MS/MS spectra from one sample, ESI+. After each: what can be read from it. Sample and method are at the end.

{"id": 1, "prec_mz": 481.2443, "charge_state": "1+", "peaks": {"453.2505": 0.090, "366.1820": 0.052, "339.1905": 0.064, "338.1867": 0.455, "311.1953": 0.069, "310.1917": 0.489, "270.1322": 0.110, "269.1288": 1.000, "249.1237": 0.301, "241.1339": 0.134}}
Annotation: Fragments: 310.1917 C19H24N3O+, 269.1288 C16H17N2O2+. Ion C26H33N4O5+, likely [M+H]+ of C26H32N4O5; structure open. Confidence 0.85. Retention time: 6.0 min.

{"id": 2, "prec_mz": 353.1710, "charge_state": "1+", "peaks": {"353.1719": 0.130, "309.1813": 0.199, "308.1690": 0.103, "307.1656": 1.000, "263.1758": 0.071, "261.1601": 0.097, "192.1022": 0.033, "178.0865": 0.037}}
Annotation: Mass differences fit CO2 to 309.1813, CH2O2 to 307.1656. Ion C20H26NaO4+, likely [M+Na]+ of C20H26O4; structure open. Retention time: 5.3 min.

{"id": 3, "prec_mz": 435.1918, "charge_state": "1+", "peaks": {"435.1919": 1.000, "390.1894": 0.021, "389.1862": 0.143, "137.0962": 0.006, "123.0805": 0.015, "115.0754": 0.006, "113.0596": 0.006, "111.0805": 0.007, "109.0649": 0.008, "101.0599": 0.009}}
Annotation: Mass differences fit CH2O2 to 389.1862. Fragment formulas: 389.1862 C24H25N2O3+, 123.0805 C8H11O+, 101.0599 C5H9O2+. Tentative composition C25H27N2O5+. Confidence 0.77. Retention time: 6.8 min.

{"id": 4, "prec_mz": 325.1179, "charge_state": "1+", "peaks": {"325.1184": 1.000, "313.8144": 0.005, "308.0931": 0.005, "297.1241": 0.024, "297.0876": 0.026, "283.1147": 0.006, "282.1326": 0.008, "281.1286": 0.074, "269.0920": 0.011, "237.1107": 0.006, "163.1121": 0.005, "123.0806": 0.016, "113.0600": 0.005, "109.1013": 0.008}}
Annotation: Mass differences fit CO to 297.1241, C2H4 to 297.0876, CO2 to 281.1286. Candidate ion formulas, none certain: C18H17N2O4+, score 0.89. Top candidate: [M+H]+ of C18H16N2O4. Assuming C18H17N2O4+: assigned ions: 297.1241 C17H17N2O3+, 297.0876 C16H13N2O4+, 281.1286 C17H17N2O2+, 269.0920 C15H13N2O3+, 123.0806 C8H11O+, 113.0600 C6H9O2+. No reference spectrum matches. Retention time: 6.2 min.

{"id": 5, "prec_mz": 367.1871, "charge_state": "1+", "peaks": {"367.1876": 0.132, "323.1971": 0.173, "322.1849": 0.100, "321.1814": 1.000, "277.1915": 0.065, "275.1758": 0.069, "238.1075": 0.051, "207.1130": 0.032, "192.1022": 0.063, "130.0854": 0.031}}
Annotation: Mass differences fit CO2 to 323.1971, CH2O2 to 321.1814. Candidate ion formulas, none certain: C18H27N2O6+, score 0.85. Top candidate: [M+H]+ of C18H26N2O6. Assuming C18H27N2O6+: fragments: 323.1971 C17H27N2O4+, 321.1814 C17H25N2O4+. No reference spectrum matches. Retention time: 5.8 min.

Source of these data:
Sample origin: Rhodococcus sp. OK519
Instrument: Q Exactive
Extract: methanol-water (1:1)
Medium: R2A
Strain: Rhodococcus sp. OK519
Method: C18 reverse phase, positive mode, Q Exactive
Material: culture supernatant
Study: Populus trees 153 microbial isolates
Repository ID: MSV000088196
